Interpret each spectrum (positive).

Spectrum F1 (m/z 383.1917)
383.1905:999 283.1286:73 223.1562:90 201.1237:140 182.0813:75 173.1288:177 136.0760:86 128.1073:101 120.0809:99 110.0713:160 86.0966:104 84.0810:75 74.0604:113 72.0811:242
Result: Candidate ion formulas, none certain: C17H27N4O6+ (96% of fragment height). If right, neutral C17H26N4O6, [M+H]+. Low-mass fragments fit 120.0809 C8H10N+, 86.0966 C5H12N+, 84.0810 C5H10N+, 74.0604 C3H8NO+, 72.0811 C4H10N+. Often a marker: 120.0809 (phenylalanine immonium), 86.0966 (leucine or isoleucine immonium), 84.0810 (lysine or pipecolate immonium); isomers are possible. Retention time: 86 s.

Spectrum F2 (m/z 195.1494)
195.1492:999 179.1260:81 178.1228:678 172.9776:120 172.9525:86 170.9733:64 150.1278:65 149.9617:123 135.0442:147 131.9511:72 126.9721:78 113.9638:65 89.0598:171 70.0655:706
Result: C11H19N2O+; most likely C11H15NO as [M+NH4]+. No structure assigned. This scan alone may not settle the call. Retention time: 85 s.

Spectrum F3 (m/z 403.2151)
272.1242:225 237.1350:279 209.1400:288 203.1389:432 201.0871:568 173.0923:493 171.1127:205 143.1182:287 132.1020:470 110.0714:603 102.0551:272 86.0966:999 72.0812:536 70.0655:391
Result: Low-mass fragments fit 102.0551 C4H8NO2+, 86.0966 C5H12N+, 72.0812 C4H10N+, 70.0655 C4H8N+. Often a marker: 86.0966 (leucine or isoleucine immonium), 70.0655 (proline immonium); isomers are possible. Retention time: 85 s.

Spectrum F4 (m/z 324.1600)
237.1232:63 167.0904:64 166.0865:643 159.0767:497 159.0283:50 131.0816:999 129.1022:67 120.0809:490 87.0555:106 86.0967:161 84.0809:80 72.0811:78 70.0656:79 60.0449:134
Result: Low-mass fragments fit 120.0809 C8H10N+, 87.0555 C3H7N2O+, 86.0967 C5H12N+, 84.0809 C5H10N+, 60.0449 C2H6NO+. Often a marker: 120.0809 (phenylalanine immonium), 86.0967 (leucine or isoleucine immonium); isomers are possible. Retention time: 84 s.

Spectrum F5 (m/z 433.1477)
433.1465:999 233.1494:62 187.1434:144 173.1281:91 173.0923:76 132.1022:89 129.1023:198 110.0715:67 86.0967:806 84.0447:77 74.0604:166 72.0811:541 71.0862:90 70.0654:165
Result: Low-mass fragments fit 86.0967 C5H12N+, 74.0604 C3H8NO+, 72.0811 C4H10N+, 71.0862 C5H11+, 70.0654 C4H8N+. Often a marker: 86.0967 (leucine or isoleucine immonium), 70.0654 (proline immonium); isomers are possible. Retention time: 83 s.

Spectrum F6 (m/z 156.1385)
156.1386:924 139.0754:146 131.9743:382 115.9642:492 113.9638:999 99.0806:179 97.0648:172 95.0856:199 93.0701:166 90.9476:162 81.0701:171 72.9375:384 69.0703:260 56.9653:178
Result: Ion formula probably C9H18NO+. Some main peaks are unassigned, so the spectrum may be mixed. Retention time: 85 s.

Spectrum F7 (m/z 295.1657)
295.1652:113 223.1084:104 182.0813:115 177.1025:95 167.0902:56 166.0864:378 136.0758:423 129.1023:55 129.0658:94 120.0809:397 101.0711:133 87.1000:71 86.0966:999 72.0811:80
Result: [M+H]+ of C15H22N2O4; probably H-Tyr-Leu-OH, CC(C)CC(NC(=O)C(N)Cc1ccc(O)cc1)C(=O)O or a near isomer. Likely class: Carboxylic acids and derivatives. Retention time: 85 s.

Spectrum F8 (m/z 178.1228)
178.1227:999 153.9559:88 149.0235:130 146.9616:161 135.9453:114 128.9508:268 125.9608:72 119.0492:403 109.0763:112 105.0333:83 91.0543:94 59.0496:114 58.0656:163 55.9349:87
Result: Tentatively trimethyl(phenacyl)azanium, C[N+](C)(C)CC(=O)c1ccccc1 (C11H16NO, [M]+). Retention time: 82 s.

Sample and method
Sample origin: Rattus norvegicus
Instrument: Q Exactive
Material: feces
Title: ONR RatStudy
MassIVE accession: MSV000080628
